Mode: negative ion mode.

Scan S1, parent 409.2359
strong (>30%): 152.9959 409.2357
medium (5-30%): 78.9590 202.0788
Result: A weak lead: LPA 16:0, C19H39O7P, [M-H]-. Confidence 0.52.
Assigned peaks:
  409.2357 = C19H38O7P- precursor
  152.9959 = C3H6O5P-
  78.9590 = O3P-
